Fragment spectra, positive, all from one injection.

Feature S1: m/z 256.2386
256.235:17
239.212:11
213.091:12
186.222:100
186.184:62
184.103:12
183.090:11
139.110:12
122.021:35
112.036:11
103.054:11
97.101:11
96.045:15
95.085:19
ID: Mass differences fit NH3 to 239.212. By mass alone: 97.101 C7H13+. No confident formula. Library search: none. Observed at 7.4 min.

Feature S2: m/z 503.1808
485.169:8 "C28H25N2O6+ (H2O lost)"
457.175:8 "C27H25N2O5+ (CH2O2 lost)"
373.140:10
356.113:6 "C19H18NO6+"
327.134:27
311.150:8
310.144:12 "C19H20NO3+"
310.107:22 "C18H16NO4+"
283.120:15 "C20H15N2+"
226.050:18 "C13H8NO3+"
220.097:10 "C12H14NO3+"
132.052:9
131.049:100 "C9H7O+"
103.053:16 "C8H7+"
ID: Likely formula C28H26N2O7 ([M+H]+, ion C28H27N2O7+). Observed at 7.4 min.

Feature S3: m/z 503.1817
485.169:4
457.174:8 "C27H25N2O5+ (CH2O2 lost)"
373.139:8
356.112:6 "C19H18NO6+"
328.138:7
327.134:30
311.109:6
310.107:21 "C18H16NO4+"
283.119:3
226.050:15 "C13H8NO3+"
132.052:11
131.048:100 "C9H7O+"
104.055:4
103.053:14 "C8H7+"
ID: Likely formula C28H26N2O7 ([M+H]+, ion C28H27N2O7+). Observed at 7.5 min.

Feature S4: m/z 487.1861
470.160:60 "C28H24NO6+ (NH3 lost)"
452.148:37 "C28H22NO5+ (H2O + NH3 lost)"
441.181:43 "C27H25N2O4+ (CH2O2 lost)"
428.113:53 "C25H18NO6+ (C3H9N lost)"
424.154:34 "C27H22NO4+ (CH5NO2 lost)"
414.169:31 "C26H24NO4+ (C2H3NO2 lost)"
410.139:40 "C26H20NO4+ (C2H7NO2 lost)"
410.103:66 "C25H16NO5+ (C3H11NO lost)"
382.107:70 "C24H16NO4+"
352.098:34
173.071:49 "C10H9N2O+"
158.060:56 "C10H8NO+"
146.059:100 "C9H8NO+"
105.032:34 "C7H5O+"
ID: Likely formula C28H26N2O6 ([M+H]+, ion C28H27N2O6+). Observed at 7.5 min.

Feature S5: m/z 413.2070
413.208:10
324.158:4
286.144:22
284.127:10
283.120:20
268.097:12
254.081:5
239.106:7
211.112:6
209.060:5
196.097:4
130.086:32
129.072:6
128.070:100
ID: Ranked ion formulas (unconfirmed): C23H29N2O5+ (96% of fragment height); C20H33N2O5S+ (100% of fragment height). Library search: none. Observed at 7.6 min.

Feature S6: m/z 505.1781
486.136:3
253.046:4 "C15H9O4+"
252.052:12
251.048:100
233.038:5
218.068:19
207.059:5 "C10H11N2OS+"
205.043:25 "C10H9N2OS+"
179.035:6
178.032:54 "C9H8NOS+"
177.025:12
174.079:5
146.060:7 "C9H8NO+"
131.048:6 "C9H7O+"
ID: Likely formula C28H28N2O5S ([M+H]+, ion C28H29N2O5S+). This scan alone may not settle the call. Observed at 7.6 min.

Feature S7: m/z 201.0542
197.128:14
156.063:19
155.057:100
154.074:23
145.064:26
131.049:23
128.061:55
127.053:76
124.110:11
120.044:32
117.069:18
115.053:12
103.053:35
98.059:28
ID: Mass differences fit C2H2O3 to 127.053, C3H2O3 to 115.053. No confident formula. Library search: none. Observed at 7.7 min.

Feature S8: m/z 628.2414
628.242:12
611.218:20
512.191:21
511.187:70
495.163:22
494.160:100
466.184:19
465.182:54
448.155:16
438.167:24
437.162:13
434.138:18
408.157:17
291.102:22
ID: Mass differences fit NH3 to 611.218. Ranked ion formulas (unconfirmed): C25H42NO17+ (97% of fragment height); C31H38N3O11+ (100% of fragment height). Under C25H42NO17+: fragments: 611.218 C25H39O17+, 511.187 C17H35O17+, 494.160 C23H28NO11+, 465.182 C16H33O15+, 448.155 C22H26NO9+, 437.162 C18H29O12+, 291.102 C19H15O3+. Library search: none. Observed at 8.0 min.

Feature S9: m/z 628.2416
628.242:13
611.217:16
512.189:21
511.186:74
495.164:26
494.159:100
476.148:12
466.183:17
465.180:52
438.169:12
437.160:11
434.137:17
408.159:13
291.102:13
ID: Mass differences fit NH3 to 611.217. Ranked ion formulas (unconfirmed): C25H42NO17+ (100% of fragment height); C31H38N3O11+ (100% of fragment height). Under C25H42NO17+: main product ions: 611.217 C25H39O17+, 511.186 C17H35O17+, 494.159 C23H28NO11+, 465.180 C16H33O15+, 437.160 C18H29O12+, 291.102 C19H15O3+. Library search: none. Observed at 8.1 min.

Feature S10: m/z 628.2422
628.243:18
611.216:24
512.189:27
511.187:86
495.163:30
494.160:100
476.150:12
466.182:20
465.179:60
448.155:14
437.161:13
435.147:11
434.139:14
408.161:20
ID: Mass differences fit NH3 to 611.216. Ranked ion formulas (unconfirmed): C25H42NO17+ (100% of fragment height); C31H38N3O11+ (100% of fragment height). If right, neutral C25H38O17, [M+NH4]+. Under C25H42NO17+: assigned ions: 611.216 C25H39O17+, 511.187 C17H35O17+, 494.160 C23H28NO11+, 465.179 C16H33O15+, 448.155 C22H26NO9+, 437.161 C18H29O12+, 435.147 C18H27O12+. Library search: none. Observed at 8.1 min.

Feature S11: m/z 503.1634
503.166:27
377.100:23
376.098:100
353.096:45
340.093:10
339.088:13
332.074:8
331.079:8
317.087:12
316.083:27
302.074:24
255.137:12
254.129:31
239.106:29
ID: Ranked ion formulas (unconfirmed): C24H27N2O10+ (100% of fragment height). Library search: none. Observed at 8.1 min.

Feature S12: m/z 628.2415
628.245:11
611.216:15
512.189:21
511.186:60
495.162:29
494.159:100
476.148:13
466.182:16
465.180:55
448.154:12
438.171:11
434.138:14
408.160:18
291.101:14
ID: Mass differences fit NH3 to 611.216. Ranked ion formulas (unconfirmed): C38H34N3O6+ (100% of fragment height); C31H38N3O11+ (100% of fragment height). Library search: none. Observed at 8.1 min.

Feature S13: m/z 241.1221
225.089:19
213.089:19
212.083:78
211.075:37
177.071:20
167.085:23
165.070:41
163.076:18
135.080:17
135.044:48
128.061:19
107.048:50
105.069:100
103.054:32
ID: Mass differences fit C6H6 to 163.076. Ranked ion formulas (unconfirmed): C16H17O2+ (97% of fragment height). Under C16H17O2+: main product ions: 225.089 C15H13O2+, 211.075 C14H11O2+, 177.071 C14H9+, 167.085 C13H11+, 165.070 C13H9+, 163.076 C10H11O2+, 135.080 C9H11O+, 135.044 C8H7O2+, 107.048 C7H7O+, 105.069 C8H9+, 103.054 C8H7+. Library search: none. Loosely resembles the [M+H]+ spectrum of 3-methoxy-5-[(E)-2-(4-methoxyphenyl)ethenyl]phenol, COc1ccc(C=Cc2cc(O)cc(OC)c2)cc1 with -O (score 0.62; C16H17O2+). Observed at 8.2 min.

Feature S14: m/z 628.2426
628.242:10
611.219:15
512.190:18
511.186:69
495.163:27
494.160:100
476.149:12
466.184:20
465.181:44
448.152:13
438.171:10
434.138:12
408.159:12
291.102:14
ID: Mass differences fit NH3 to 611.219. Ranked ion formulas (unconfirmed): C25H42NO17+ (97% of fragment height); C31H38N3O11+ (100% of fragment height). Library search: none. Observed at 8.2 min.

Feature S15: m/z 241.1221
241.124:22
213.090:38 "C14H13O2+ (C2H4 lost)"
212.083:100
211.075:54 "C14H11O2+ (C2H6 lost)"
194.073:24
167.085:36 "C13H11+ (C3H6O2 lost)"
165.070:47 "C13H9+ (C3H8O2 lost)"
163.076:30 "C10H11O2+ (C6H6 lost)"
152.061:33
141.068:22 "C11H9+"
135.043:59 "C8H7O2+"
107.048:50 "C7H7O+"
105.068:55 "C8H9+"
103.053:34 "C8H7+"
ID: Best ion formula, uncertain: C16H17O2+. Possibly formed in the source. Observed at 8.2 min.

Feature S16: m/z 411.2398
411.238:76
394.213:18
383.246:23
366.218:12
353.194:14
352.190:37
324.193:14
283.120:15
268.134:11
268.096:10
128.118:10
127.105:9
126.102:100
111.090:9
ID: Mass differences fit NH3 to 394.213, CO to 383.246, CH3NO to 366.218. Ranked ion formulas (unconfirmed): C20H35N4O3S+ (89% of fragment height); C23H31N4O3+ (85% of fragment height). If right, neutral C20H34N4O3S, [M+H]+. Under C20H35N4O3S+: fragment formulas: 394.213 C20H32N3O3S+, 383.246 C19H35N4O2S+, 366.218 C19H32N3O2S+, 352.190 C19H30NO3S+, 283.120 C12H19N4O2S+, 268.134 C14H22NO2S+, 268.096 C13H18NO3S+, 128.118 C6H14N3+, 126.102 C6H12N3+, 111.090 C6H11N2+. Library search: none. Observed at 8.2 min.

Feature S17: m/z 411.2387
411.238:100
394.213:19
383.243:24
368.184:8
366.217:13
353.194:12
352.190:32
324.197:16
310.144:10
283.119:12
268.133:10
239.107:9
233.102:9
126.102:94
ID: Mass differences fit NH3 to 394.213, CO to 383.243, CH3NO to 366.217. Ranked ion formulas (unconfirmed): C20H35N4O3S+ (88% of fragment height); C23H31N4O3+ (96% of fragment height). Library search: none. Observed at 8.2 min.

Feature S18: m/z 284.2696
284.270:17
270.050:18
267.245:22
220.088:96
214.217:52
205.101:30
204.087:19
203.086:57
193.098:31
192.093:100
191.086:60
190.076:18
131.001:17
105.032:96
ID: Mass differences fit NH3 to 267.245. No confident formula. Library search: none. Observed at 8.4 min.

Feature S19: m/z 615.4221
615.421:21 "precursor"
502.338:35
390.258:14
389.255:62 "C21H33N4O3+"
344.233:16 "C20H30N3O2+"
340.260:41
316.237:14 "C19H30N3O+"
276.170:100
248.177:75 "C14H22N3O+"
228.178:18
227.176:89
203.154:13 "C13H19N2+"
199.180:55 "C11H23N2O+"
135.091:77 "C8H11N2+"
ID: Likely GameXPeptide F, CC(C)CC1NC(=O)C(Cc2ccc(N)cc2)NC(=O)C(CC(C)C)NC(=O)C(CC(C)C)NC(=O)C(CC(C)C)NC1=O or a close isomer (C33H54N6O5, [M+H]+). Observed at 8.5 min.
Chance of each structure for C33H54N6O5 [M+H]+: GameXPeptide F, CC(C)CC1NC(=O)C(Cc2ccc(N)cc2)NC(=O)C(CC(C)C)NC(=O)C(CC(C)C)NC(=O)C(CC(C)C)NC1=O: 73% | not listed: 27%

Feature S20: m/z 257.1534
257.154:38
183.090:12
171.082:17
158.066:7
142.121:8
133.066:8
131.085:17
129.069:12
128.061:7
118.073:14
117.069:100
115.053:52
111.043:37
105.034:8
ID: Ranked ion formulas (unconfirmed): C17H21O2+ (77% of fragment height). Under C17H21O2+: main product ions: 133.066 C9H9O+, 131.085 C10H11+, 129.069 C10H9+, 117.069 C9H9+, 115.053 C9H7+, 111.043 C6H7O2+, 105.034 C7H5O+. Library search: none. Observed at 8.5 min.

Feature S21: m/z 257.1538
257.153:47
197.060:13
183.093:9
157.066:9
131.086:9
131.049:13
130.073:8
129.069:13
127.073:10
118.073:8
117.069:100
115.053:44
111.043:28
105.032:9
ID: Ranked ion formulas (unconfirmed): C17H21O2+ (76% of fragment height); C14H25O2S+ (72% of fragment height). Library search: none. Observed at 8.5 min.

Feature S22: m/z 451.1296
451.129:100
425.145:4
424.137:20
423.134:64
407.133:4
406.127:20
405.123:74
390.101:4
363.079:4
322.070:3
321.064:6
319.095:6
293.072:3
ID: Mass differences fit CO to 423.134, CH2O2 to 405.123. Ranked ion formulas (unconfirmed): C27H19N2O5+ (79% of fragment height). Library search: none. Observed at 8.7 min.

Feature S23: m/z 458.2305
318.214:22
317.211:100 "C20H29O3+"
286.217:18 "C19H28NO+"
243.176:9
216.064:6
173.020:5 "C3H10O6P+"
169.101:5 "C13H13+"
157.101:6 "C12H13+"
155.009:10 "C3H8O5P+"
143.086:16 "C11H11+"
131.084:14 "C10H11+"
129.068:16 "C10H9+"
117.068:51 "C9H9+"
95.085:5 "C7H11+"
ID: Likely formula C22H36NO7P ([M+H]+, ion C22H37NO7P+). Observed at 8.7 min.
Chance of each structure for C22H36NO7P [M+H]+: NCCOP(=O)(O)OCC(O)COC(=O)CCCCCCCC=CCc1ccccc1 (in silico): 14% | not listed: 86%

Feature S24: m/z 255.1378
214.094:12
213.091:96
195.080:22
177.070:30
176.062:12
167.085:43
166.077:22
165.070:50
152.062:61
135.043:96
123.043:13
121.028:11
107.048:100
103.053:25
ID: Probably not a sample metabolite as such: calcium adduct ion, CaC14H24Na+. Observed at 8.8 min.

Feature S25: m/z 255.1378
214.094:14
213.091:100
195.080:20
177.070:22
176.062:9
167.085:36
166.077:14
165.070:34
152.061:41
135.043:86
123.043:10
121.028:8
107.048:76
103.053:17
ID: Probably not a sample metabolite as such: calcium adduct ion, CaC14H24Na+. Observed at 8.8 min.

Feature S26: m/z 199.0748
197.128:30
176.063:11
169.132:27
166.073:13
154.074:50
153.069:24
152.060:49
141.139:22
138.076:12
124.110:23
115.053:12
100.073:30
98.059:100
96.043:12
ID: Best ion formula, uncertain: C13H11O2+. Much of the strong signal is not assigned to this ion. Observed at 8.9 min.

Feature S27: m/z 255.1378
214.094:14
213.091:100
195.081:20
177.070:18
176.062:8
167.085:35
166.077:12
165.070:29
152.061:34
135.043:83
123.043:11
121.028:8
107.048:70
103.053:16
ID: Probably not a sample metabolite as such: calcium adduct ion, CaC14H24Na+. Observed at 8.9 min.

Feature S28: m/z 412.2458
272.230:21
271.227:100 "C16H31O3+"
240.232:11 "C15H30NO+"
135.080:5 "C9H11O+"
123.116:4
119.085:50 "C9H11+"
109.100:4 "C8H13+"
107.083:4 "C8H11+"
98.983:4
97.100:6 "C7H13+"
95.084:4
ID: A weak lead: LPE 13:0, C18H38NO7P, [M+H]+. Observed at 8.9 min.

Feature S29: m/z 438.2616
298.246:18
297.243:100 "C18H33O3+"
266.247:12 "C17H32NO+"
223.206:3
173.021:3
155.010:4
135.116:4
121.100:4 "C9H13+"
109.100:5 "C8H13+"
98.983:5 "H4O4P+"
95.084:4 "C7H11+"
ID: Likely formula C20H40NO7P ([M+H]+, ion C20H41NO7P+). Observed at 9.3 min.

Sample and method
Organism: Photorhabdus or Xenorhabdus
MS platform: impact
Preparation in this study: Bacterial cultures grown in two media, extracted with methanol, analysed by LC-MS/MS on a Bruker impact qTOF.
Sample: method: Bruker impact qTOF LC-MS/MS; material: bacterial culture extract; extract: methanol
Project: PhotoXeno Thai screen
Repository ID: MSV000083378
